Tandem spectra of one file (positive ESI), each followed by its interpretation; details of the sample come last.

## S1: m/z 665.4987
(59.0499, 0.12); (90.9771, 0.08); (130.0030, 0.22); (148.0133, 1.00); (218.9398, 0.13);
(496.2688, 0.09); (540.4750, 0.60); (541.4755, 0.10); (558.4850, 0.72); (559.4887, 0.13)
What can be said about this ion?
Ion C36H71N2NaO5P+, likely [M+Na]+ of C36H71N2O5P; structure open. Another ion of the same compound would help confirm this. Confidence 0.82. tR 66.9 min.
Peak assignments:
59.0499 = C3H7O+
148.0133 = C2H8NNaO3P+
540.4750 = C34H63NNaO2+

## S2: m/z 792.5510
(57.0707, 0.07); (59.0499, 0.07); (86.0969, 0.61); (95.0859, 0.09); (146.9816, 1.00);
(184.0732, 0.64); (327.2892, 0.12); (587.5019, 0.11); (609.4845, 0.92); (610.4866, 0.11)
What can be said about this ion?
Tentative composition C43H80NNaO8P+. Class: Glycerophospholipids. Confidence 0.58. tR 66.9 min.
Peak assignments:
57.0707 = C4H9+
59.0499 = C3H7O+
86.0969 = C5H12N+
95.0859 = C7H11+
146.9816 = C2H5NaO4P+
327.2892 = C20H39O3+
587.5019 = C36H68NaO4+

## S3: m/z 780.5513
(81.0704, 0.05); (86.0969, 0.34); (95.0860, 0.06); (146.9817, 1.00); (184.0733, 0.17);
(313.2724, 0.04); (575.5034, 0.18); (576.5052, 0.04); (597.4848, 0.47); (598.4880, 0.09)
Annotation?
Ion C42H80NNaO8P+, likely [M+Na]+ of C42H80NO8P; structure open. Class: Glycerophospholipids. Confidence 0.83. tR 67.0 min.
Peak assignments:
81.0704 = C6H9+
86.0969 = C5H12N+
95.0860 = C7H11+
146.9817 = C2H5NaO4P+

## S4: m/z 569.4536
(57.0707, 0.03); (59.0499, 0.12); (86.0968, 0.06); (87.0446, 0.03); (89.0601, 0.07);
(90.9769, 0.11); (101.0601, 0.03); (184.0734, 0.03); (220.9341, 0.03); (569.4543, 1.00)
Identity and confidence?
Low-mass fragments fit 101.0601 C5H9O2+, 89.0601 C4H9O2+, 87.0446 C4H7O2+, 86.0968 C5H12N+. No formula scored well. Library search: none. tR 67.0 min.

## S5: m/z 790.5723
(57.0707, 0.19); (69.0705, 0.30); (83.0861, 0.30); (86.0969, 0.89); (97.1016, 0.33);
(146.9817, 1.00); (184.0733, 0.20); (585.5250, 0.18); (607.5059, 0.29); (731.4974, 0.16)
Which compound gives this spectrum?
Tentatively the lipid PC O-36:4 (C44H82NO7P, [M+Na]+). Confidence 0.57. tR 67.1 min.
Peak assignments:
57.0707 = C4H9+
69.0705 = C5H9+
83.0861 = C6H11+
86.0969 = C5H12N+
97.1016 = C7H13+
146.9817 = C2H5NaO4P+

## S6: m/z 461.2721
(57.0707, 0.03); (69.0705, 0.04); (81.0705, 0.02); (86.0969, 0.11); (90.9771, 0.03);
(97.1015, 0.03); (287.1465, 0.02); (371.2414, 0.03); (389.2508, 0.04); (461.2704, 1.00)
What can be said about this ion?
Low-mass fragments fit 97.1015 C7H13+, 86.0969 C5H12N+, 81.0705 C6H9+, 69.0705 C5H9+. No formula scored well. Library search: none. tR 67.1 min.

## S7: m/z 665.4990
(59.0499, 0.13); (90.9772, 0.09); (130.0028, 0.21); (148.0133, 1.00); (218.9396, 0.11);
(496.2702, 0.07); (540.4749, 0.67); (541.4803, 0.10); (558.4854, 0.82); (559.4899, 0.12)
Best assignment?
Ion C36H71N2NaO5P+, likely [M+Na]+ of C36H71N2O5P; structure open. Another ion of the same compound would help confirm this. Confidence 0.82. tR 67.0 min.
Peak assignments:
59.0499 = C3H7O+
148.0133 = C2H8NNaO3P+
540.4749 = C34H63NNaO2+

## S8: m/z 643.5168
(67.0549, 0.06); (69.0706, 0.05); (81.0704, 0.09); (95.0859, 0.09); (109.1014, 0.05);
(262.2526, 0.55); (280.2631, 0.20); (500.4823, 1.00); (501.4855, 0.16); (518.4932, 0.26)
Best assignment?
Tentatively CCCCCCCCCC=CCCC=CC(O)C(COP(=O)(O)CCN)NC(=O)CCCCCCCCCCCCCCC or a related isomer (C36H71N2O5P, [M+H]+). Class: Sphingolipids. Confidence 0.52. tR 66.9 min.
Candidates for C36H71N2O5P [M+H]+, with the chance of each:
CCCCCCCCCC=CCCC=CC(O)C(COP(=O)(O)CCN)NC(=O)CCCCCCCCCCCCCCC (0.28)
something else (0.72)
Peak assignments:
67.0549 = C5H7+
69.0706 = C5H9+
81.0704 = C6H9+
95.0859 = C7H11+
109.1014 = C8H13+
500.4823 = C34H62NO+
518.4932 = C34H64NO2+

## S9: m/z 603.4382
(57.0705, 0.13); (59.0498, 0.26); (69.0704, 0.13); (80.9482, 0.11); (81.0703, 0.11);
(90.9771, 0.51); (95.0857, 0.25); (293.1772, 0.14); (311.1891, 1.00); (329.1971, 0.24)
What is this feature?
The ion is C35H64KO5+. Another ion of the same compound would help confirm this. tR 67.0 min.

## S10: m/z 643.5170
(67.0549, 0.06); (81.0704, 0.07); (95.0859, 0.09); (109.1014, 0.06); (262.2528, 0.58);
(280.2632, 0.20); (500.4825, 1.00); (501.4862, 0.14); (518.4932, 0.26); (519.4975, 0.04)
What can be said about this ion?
Tentatively CCCCCCCCCC=CCCC=CC(O)C(COP(=O)(O)CCN)NC(=O)CCCCCCCCCCCCCCC or a related isomer (C36H71N2O5P, [M+H]+). Class: Sphingolipids. Confidence 0.52. tR 67.0 min.
Candidates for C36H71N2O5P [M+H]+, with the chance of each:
CCCCCCCCCC=CCCC=CC(O)C(COP(=O)(O)CCN)NC(=O)CCCCCCCCCCCCCCC (0.28)
something else (0.72)
Peak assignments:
67.0549 = C5H7+
81.0704 = C6H9+
95.0859 = C7H11+
109.1014 = C8H13+
262.2528 = C18H32N+
500.4825 = C34H62NO+
518.4932 = C34H64NO2+

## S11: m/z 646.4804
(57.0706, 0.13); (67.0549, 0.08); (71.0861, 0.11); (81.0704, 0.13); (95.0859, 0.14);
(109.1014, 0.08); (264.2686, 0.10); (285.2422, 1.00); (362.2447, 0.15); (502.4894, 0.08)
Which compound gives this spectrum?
Tentative composition C35H69NO7P+. tR 66.9 min.

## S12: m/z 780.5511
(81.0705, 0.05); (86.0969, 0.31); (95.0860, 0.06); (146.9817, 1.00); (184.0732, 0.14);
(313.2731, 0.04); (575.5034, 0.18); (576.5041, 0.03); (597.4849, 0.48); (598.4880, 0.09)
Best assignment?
Ion C42H80NNaO8P+, likely [M+Na]+ of C42H80NO8P; structure open. Class: Glycerophospholipids. Confidence 0.83. tR 66.9 min.
Peak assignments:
81.0705 = C6H9+
86.0969 = C5H12N+
95.0860 = C7H11+
146.9817 = C2H5NaO4P+

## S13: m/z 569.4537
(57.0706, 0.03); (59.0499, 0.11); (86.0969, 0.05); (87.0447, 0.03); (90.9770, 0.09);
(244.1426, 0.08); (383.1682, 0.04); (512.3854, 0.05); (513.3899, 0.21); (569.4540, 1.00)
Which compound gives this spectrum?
Low-mass fragments fit 87.0447 C4H7O2+, 86.0969 C5H12N+. No formula scored well. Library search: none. tR 66.9 min.

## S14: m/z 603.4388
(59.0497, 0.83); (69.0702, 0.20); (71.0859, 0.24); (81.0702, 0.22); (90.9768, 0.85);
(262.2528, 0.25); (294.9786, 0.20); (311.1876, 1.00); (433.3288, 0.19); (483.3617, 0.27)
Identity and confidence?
Low-mass fragments fit 81.0702 C6H9+, 71.0859 C5H11+, 69.0702 C5H9+, 59.0497 C3H7O+. No formula scored well. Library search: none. tR 66.9 min.

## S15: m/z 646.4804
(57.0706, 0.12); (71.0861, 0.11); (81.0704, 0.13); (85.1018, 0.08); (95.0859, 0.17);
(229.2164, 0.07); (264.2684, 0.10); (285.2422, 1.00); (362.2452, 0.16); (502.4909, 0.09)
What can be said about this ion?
Tentatively the lipid PE O-30:2 (C35H68NO7P, [M+H]+). Confidence 0.74. tR 67.0 min.
Peak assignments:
57.0706 = C4H9+
71.0861 = C5H11+
81.0704 = C6H9+
85.1018 = C6H13+
95.0859 = C7H11+
229.2164 = C14H29O2+
264.2684 = C18H34N+
285.2422 = C17H33O3+
362.2452 = C18H37NO4P+

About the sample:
Species: Bathymodiolus gladius
Acquired on: Q Exactive
Preparation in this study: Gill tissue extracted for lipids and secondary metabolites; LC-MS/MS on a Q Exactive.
Material: gill tissue
Dataset: Bathymodiolus comp
Tags: metabolomics
